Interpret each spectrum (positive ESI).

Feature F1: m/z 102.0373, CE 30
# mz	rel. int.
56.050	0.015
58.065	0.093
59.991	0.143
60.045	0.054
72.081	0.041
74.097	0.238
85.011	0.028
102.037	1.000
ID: Likely formula C4H7NS ([M+H]+, ion C4H8NS+). The spectrum may be mixed. Retention time: 1.5 min.

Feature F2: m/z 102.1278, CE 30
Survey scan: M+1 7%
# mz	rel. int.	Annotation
58.065	0.071	C3H8N+ (loss of C3H8)
59.991	0.148
60.045	0.040
68.050	0.008
72.081	0.028	C4H10N+ (loss of C2H6)
74.096	0.169	C4H12N+ (loss of C2H4)
85.011	0.030
102.128	1.000	C6H16N+ precursor
ID: Likely Triethylamine, CCN(CC)CC (C6H15N, [M+H]+). Likely class: Organonitrogen compounds. Confidence 0.75. Retention time: 1.5 min.
Possible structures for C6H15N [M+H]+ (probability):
- 0.75 Triethylamine, CCN(CC)CC
- 0.04 hexylamine, CCCCCCN
- 0.21 other

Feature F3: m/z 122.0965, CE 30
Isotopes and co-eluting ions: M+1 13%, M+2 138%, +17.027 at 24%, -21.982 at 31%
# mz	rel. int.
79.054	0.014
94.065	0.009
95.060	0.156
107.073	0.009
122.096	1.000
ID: Tentative composition C8H12N+. Retention time: 1.6 min.

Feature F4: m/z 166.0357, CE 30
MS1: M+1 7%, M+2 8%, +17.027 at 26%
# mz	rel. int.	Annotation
102.037	1.000	C4H8NS+ (loss of CH4OS)
120.081	0.043
124.087	0.576
125.071	0.052
ID: Tentative composition C5H12NOS2+. Confidence 0.57. Retention time: 1.6 min.
Possible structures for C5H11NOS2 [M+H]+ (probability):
- 0.19 4-methylsulfinylbutanethioamide, CS(=O)CCCC(N)=S
- 0.04 N-[3-[(R)-methylsulfinyl]propyl]methanethioamide, CS(=O)CCCNC=S
- 0.03 CCCNC(=S)[S+](C)[O-] (in silico)
- 0.74 other

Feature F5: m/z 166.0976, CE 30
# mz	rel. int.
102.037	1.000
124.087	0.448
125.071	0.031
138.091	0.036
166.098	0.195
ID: Likely formula C8H11N3O ([M+H]+, ion C8H12N3O+). Some main peaks are unassigned, so the spectrum may be mixed. The spectrum may be mixed. Retention time: 1.6 min.

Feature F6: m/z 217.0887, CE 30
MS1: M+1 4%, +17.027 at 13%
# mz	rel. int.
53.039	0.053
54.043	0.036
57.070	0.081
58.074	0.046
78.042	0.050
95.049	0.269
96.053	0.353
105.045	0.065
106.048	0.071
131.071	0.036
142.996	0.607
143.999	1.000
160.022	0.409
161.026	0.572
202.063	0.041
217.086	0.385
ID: Reads as magnesium adduct ion (MgC4H16N3O4Na+). Confidence 0.55. Retention time: 1.6 min.

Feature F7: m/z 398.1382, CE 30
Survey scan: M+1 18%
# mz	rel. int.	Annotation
85.028	0.091	C4H5O2+
146.060	0.310	C9H8NO+
185.071	0.278	C11H9N2O+
187.033	0.733	C10H7N2S+
188.040	0.605	C10H8N2S+•
219.059	1.000	C11H11N2OS+
ID: Likely formula C17H20N2O6S ([M+NH4]+, ion C17H24N3O6S+). Confidence 0.81. Retention time: 1.6 min.

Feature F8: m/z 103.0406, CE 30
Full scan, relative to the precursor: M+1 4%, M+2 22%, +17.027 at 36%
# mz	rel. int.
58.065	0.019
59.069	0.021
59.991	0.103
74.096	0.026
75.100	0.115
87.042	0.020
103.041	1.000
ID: Ion formula C4H8NS+; adduct and structure open. What was isolated is the M+1 isotope of that ion. Retention time: 1.6 min.

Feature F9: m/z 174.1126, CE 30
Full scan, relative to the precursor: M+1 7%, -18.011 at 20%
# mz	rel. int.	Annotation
100.076	1.000	C5H10NO+ (loss of C3H6O2)
118.065	0.067
146.060	0.058
174.113	0.742	C8H16NO3+ precursor
ID: Likely formula C8H15NO3 ([M+H]+, ion C8H16NO3+). Confidence 0.90. Retention time: 1.6 min.

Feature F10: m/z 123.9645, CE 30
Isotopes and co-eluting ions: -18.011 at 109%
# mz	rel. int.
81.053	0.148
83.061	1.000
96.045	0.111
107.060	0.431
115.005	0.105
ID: No confident formula. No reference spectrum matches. Retention time: 1.6 min.

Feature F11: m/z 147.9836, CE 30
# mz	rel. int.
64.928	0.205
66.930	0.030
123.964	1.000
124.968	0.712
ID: Reads as inorganic or metal-containing ion. Confidence 0.80. Retention time: 1.6 min.

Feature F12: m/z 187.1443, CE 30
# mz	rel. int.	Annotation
57.070	0.151	C4H9+
74.096	0.098	C4H12N+
125.096	0.121	C8H13O+ (loss of CH6N2O)
130.159	0.319
131.163	0.711
135.080	0.106
142.123	0.149	C8H16NO+ (loss of CH3NO)
170.118	1.000	C9H16NO2+ (loss of NH3)
ID: Tentative composition C9H19N2O2+. Confidence 0.83. The spectrum may be mixed. Retention time: 1.6 min.

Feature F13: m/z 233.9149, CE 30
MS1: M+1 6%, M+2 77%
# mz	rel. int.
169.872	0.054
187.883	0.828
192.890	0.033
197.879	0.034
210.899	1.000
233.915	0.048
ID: Reads as inorganic or metal-containing ion. Confidence 0.80. Retention time: 1.6 min.

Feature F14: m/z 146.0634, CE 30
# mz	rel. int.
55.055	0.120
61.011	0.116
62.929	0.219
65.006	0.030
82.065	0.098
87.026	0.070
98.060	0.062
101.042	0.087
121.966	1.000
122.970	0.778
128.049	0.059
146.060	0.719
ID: Small ions: 98.060 C5H8NO+, 82.065 C5H8N+, 55.055 C4H7+. No confident formula. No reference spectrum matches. The spectrum may be mixed. Retention time: 1.6 min.

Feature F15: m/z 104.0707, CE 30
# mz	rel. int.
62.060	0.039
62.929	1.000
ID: Tentative composition C4H10NO2+. Another ion of the same compound would help confirm this. Some main peaks are unassigned, so the spectrum may be mixed. The spectrum may be mixed. Retention time: 1.6 min.

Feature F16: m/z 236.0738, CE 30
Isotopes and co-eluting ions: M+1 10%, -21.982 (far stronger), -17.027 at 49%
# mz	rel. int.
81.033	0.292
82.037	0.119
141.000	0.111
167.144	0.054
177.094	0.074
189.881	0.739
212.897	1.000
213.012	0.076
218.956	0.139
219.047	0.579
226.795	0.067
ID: Tentative composition C12H14NO2S+. This scan alone may not settle the call. Some main peaks are unassigned, so the spectrum may be mixed. Retention time: 1.7 min.

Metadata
Organism or sample type: Arabidopsis thaliana
Acquired on: Thermo Q Exactive HF hybrid Orbitrap
Material: plant tissue
Method: HILIC amide, positive mode
Dataset: Arabidopsis Nit1 knockout metabolomics
Repository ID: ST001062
